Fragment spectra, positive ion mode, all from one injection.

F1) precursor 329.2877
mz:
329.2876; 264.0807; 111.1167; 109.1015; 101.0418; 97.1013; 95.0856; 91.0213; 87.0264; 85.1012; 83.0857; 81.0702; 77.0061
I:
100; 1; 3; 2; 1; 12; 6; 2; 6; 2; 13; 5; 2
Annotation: Ion C20H41OS+, likely [M+H]+ of C20H40OS; structure open. Retention 6.0 min.
Peak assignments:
  77.0061: C2H5OS+
  81.0702: C6H9+
  83.0857: C6H11+
  85.1012: C6H13+
  87.0264: C4H7S+
  91.0213: C3H7OS+
  95.0856: C7H11+
  97.1013: C7H13+
  101.0418: C5H9S+
  109.1015: C8H13+
  111.1167: C8H15+
  329.2876: precursor

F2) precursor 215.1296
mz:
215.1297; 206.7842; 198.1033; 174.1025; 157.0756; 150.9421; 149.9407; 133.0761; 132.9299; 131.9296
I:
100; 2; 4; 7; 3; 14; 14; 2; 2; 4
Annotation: Neutral losses: NH3 to 198.1033. Low-mass fragments fit 174.1025 C10H12N3+, 157.0756 C10H9N2+, 133.0761 C8H9N2+. Formula: undetermined. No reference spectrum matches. Retention 7.7 min.

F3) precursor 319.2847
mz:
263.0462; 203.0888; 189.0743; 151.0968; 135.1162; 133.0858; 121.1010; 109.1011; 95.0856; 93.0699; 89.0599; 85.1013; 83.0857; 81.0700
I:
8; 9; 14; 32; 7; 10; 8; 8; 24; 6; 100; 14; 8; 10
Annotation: Tentatively Triethylene Glycol Monododecyl Ether, CCCCCCCCCCCCOCCOCCOCCO or a related isomer (C18H38O4, [M+H]+). Retention 5.5 min.
Peak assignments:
  81.0700: C6H9+
  83.0857: C6H11+
  85.1013: C6H13+
  93.0699: C7H9+
  95.0856: C7H11+
  109.1011: C8H13+
  121.1010: C9H13+
  135.1162: C10H15+
  151.0968: C6H15O4+
Structure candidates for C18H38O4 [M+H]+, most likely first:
  Triethylene Glycol Monododecyl Ether, CCCCCCCCCCCCOCCOCCOCCO (0.21)
  something else (0.79)

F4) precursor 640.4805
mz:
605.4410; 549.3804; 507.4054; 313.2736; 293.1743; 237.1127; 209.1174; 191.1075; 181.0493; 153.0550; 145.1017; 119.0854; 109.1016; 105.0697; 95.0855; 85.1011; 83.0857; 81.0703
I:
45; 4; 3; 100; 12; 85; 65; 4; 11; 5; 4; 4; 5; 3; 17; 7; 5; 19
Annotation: Neutral losses: H2O + NH3 to 605.4410. Tentative formulas, best first: C36H66NO8+ (score 0.55, explains 97%). If C36H66NO8+: peaks explained: 605.4410 C36H61O7+, 313.2736 C19H37O3+, 293.1743 C17H25O4+, 237.1127 C13H17O4+, 209.1174 C12H17O3+, 191.1075 C12H15O2+, 181.0493 C9H9O4+, 153.0550 C8H9O3+, 109.1016 C8H13+, 95.0855 C7H11+, 85.1011 C6H13+, 83.0857 C6H11+, 81.0703 C6H9+. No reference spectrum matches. Retention 6.1 min.

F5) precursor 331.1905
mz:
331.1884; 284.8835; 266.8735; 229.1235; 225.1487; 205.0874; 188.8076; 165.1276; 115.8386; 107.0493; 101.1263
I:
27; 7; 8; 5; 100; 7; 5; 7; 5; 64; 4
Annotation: Ion formula probably C20H27O4+. Retention 5.0 min.
Peak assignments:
  107.0493: C7H7O+
  165.1276: C11H17O+
  225.1487: C13H21O3+
  229.1235: C15H17O2+
  331.1884: precursor

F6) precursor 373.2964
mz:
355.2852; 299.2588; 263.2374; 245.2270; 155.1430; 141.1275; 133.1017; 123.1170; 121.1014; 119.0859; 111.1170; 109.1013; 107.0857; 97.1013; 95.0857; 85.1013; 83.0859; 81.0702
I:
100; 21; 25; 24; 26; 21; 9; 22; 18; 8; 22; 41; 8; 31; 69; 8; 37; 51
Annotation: Tentatively the lipid MG 18:1;O (C21H40O5, [M+H]+). Retention 5.3 min.
Peak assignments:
  81.0702: C6H9+
  83.0859: C6H11+
  85.1013: C6H13+
  95.0857: C7H11+
  97.1013: C7H13+
  107.0857: C8H11+
  109.1013: C8H13+
  111.1170: C8H15+
  119.0859: C9H11+
  121.1014: C9H13+
  123.1170: C9H15+
  133.1017: C10H13+
  141.1275: C9H17O+
  155.1430: C10H19O+
  245.2270: C18H29+
  263.2374: C18H31O+
  299.2588: C18H35O3+ loss of C3H6O2
  355.2852: C21H39O4+ loss of H2O

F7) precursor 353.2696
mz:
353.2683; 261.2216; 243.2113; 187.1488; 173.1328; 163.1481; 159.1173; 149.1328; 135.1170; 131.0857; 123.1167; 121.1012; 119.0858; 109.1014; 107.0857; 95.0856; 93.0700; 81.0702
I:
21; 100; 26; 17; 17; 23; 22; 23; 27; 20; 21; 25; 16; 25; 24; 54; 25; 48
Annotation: Tentatively the lipid MG 18:3 (C21H36O4, [M+H]+). Retention 5.0 min.
Peak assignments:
  81.0702: C6H9+
  93.0700: C7H9+
  95.0856: C7H11+
  107.0857: C8H11+
  109.1014: C8H13+
  119.0858: C9H11+
  121.1012: C9H13+
  123.1167: C9H15+
  131.0857: C10H11+
  135.1170: C10H15+
  149.1328: C11H17+
  159.1173: C12H15+
  163.1481: C12H19+
  173.1328: C13H17+
  187.1488: C14H19+
  243.2113: C18H27+
  261.2216: C18H29O+ loss of C3H8O3
  353.2683: precursor

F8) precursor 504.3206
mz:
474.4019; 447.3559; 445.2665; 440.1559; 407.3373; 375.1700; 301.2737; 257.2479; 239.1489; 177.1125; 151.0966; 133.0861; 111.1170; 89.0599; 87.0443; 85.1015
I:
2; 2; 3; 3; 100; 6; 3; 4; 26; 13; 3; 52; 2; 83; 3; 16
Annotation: [M+NH4]+ of C22H46O9S; probably C12-alkyl-5-ethoxy-sulfate, CCCCCCCCCCCCOCCOCCOCCOCCOCCOS(=O)(=O)O or a near isomer. Likely class: Organic sulfuric acids and derivatives. Retention 5.2 min.
Peak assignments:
  85.1015: C6H13+
  89.0599: C4H9O2+
  133.0861: C6H13O3+
  177.1125: C8H17O4+
  239.1489: C10H23O6+
  257.2479: C16H33O2+
  375.1700: C14H31O9S+
  407.3373: C22H47O6+ loss of H3NO3S
Structure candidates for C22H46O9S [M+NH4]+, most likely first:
  C12-alkyl-5-ethoxy-sulfate, CCCCCCCCCCCCOCCOCCOCCOCCOCCOS(=O)(=O)O (0.74)
  something else (0.26)

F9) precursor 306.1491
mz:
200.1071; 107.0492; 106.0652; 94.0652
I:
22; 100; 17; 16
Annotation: [M+H]+ of C20H19NO2; best candidate, uncertain: 2-[[N-[(2-hydroxyphenyl)methyl]anilino]methyl]phenol, Oc1ccccc1CN(Cc1ccccc1O)c1ccccc1. Likely class: Benzene and substituted derivatives. Retention 4.4 min.
Peak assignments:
  94.0652: C6H8N+
  106.0652: C7H8N+
  107.0492: C7H7O+
  200.1071: C13H14NO+
Structure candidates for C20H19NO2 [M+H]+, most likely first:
  2-[[N-[(2-hydroxyphenyl)methyl]anilino]methyl]phenol, Oc1ccccc1CN(Cc1ccccc1O)c1ccccc1 (0.65)
  something else (0.35)

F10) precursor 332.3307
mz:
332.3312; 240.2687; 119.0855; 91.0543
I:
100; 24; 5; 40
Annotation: Tentatively Benzyl-dimethyl-tetradecylammonium, CCCCCCCCCCCCCC[N+](C)(C)Cc1ccccc1 or a related isomer (C23H42N, [M]+). Likely class: Benzene and substituted derivatives. Retention 5.6 min.
Peak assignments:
  91.0543: C7H7+
  119.0855: C9H11+
  240.2687: C16H34N+ loss of C7H8
  332.3312: precursor
Structure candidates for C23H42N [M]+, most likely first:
  Benzyl-dimethyl-tetradecylammonium, CCCCCCCCCCCCCC[N+](C)(C)Cc1ccccc1 (0.66)
  something else (0.34)

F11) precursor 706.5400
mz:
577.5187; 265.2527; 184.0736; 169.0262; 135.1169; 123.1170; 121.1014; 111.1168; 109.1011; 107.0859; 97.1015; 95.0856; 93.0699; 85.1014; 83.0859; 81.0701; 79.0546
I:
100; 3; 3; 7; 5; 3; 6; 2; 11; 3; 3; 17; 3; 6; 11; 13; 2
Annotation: Ion C38H77NO8P+, likely [M+NH4]+ of C38H73O8P; structure open. Retention 5.7 min.
Peak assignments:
  81.0701: C6H9+
  83.0859: C6H11+
  85.1014: C6H13+
  95.0856: C7H11+
  109.1011: C8H13+
  121.1014: C9H13+
  135.1169: C10H15+
  169.0262: C4H10O5P+
  577.5187: C37H69O4+
Structure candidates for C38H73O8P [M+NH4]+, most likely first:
  CCCCCCCCC=CCCCCCCCC(=O)OC(COC(=O)CCCCCCCCCCCCCCC)COP(=O)(O)OC (0.30)
  CCCCCCCCCC=CCCCCCCCC(=O)OC(COC(=O)CCCCCCCCCCCCCC)COP(=O)(O)OC (0.04)
  CCCCCCCC=CCCCCCCCC(=O)OC(COC(=O)CCCCCCCCCCCCCCCC)COP(=O)(O)OC (0.03)
  CCCCCCCCC=CCCCCCCCCCC(=O)OC(COC(=O)CCCCCCCCCCCCC)COP(=O)(O)OC (0.03)
  CCCCCCCCC=CCCCCCCCC(=O)OCC(COP(=O)(O)OC)OC(=O)CCCCCCCCCCCCCCC (in silico) (0.03)
  something else (0.57)

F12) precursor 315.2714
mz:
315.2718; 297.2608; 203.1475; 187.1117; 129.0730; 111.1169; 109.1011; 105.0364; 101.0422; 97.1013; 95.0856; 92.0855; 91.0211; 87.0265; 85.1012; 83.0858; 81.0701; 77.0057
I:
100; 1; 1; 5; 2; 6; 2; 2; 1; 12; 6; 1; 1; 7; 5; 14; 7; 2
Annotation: Ion C19H39OS+, likely [M+H]+ of C19H38OS; structure open. Retention 5.8 min.
Peak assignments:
  77.0057: C2H5OS+
  81.0701: C6H9+
  83.0858: C6H11+
  85.1012: C6H13+
  87.0265: C4H7S+
  91.0211: C3H7OS+
  95.0856: C7H11+
  97.1013: C7H13+
  101.0422: C5H9S+
  105.0364: C4H9OS+
  109.1011: C8H13+
  111.1169: C8H15+
  129.0730: C7H13S+
  203.1475: C11H23OS+
  297.2608: C19H37S+ loss of H2O
  315.2718: precursor

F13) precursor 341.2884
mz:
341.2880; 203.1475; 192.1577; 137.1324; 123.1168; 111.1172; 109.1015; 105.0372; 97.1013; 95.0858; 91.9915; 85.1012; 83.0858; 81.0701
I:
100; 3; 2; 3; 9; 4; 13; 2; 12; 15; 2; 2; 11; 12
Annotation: Tentative formulas, best first: C21H41OS+ (score 0.53, explains 92%). If C21H41OS+: peaks explained: 203.1475 C11H23OS+, 137.1324 C10H17+, 123.1168 C9H15+, 111.1172 C8H15+, 109.1015 C8H13+, 105.0372 C4H9OS+, 97.1013 C7H13+, 95.0858 C7H11+, 85.1012 C6H13+, 83.0858 C6H11+, 81.0701 C6H9+. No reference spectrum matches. Retention 5.9 min.

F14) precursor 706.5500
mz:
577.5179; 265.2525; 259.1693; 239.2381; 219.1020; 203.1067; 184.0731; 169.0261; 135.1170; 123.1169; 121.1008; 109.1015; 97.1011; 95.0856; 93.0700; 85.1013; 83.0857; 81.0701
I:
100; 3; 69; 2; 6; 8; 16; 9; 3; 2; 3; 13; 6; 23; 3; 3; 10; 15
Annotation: Low-mass fragments fit 109.1015 C8H13+, 97.1011 C7H13+, 95.0856 C7H11+, 83.0857 C6H11+, 81.0701 C6H9+. Tentative formulas, best first: C37H77N3O7P+ (score 0.48, explains 100%); C38H76NO10+ (score 0.14, explains 95%). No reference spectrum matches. Retention 5.5 min.

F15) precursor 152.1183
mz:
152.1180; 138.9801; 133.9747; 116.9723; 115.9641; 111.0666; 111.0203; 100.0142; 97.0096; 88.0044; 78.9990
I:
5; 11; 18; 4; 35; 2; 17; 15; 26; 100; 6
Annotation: Ion formula probably C8H14N3+. This spectrum alone may not be enough to confirm it. Some main peaks are unassigned, so the spectrum may be mixed. Retention 7.7 min.

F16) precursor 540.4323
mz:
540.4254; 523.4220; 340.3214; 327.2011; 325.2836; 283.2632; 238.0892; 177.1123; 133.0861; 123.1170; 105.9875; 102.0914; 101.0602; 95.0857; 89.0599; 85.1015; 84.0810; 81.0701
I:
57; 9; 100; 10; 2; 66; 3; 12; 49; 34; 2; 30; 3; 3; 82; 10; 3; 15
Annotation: Low-mass fragments fit 133.0861 C6H13O3+, 123.1170 C9H15+, 102.0914 C5H12NO+, 89.0599 C4H9O2+, 85.1015 C6H13+, 81.0701 C6H9+. Commonly read as 133.0861 (polyethylene glycol unit), 89.0599 (polyethylene glycol unit), though other structures fit. Formula: undetermined. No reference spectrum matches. Retention 5.7 min.

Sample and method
Species: Cucumis melo
MS platform: q-exactive
Material: root
Time: 45 days plant
Treatment: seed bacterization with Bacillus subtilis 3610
Project: Bacterized plants 2 - control and 3610
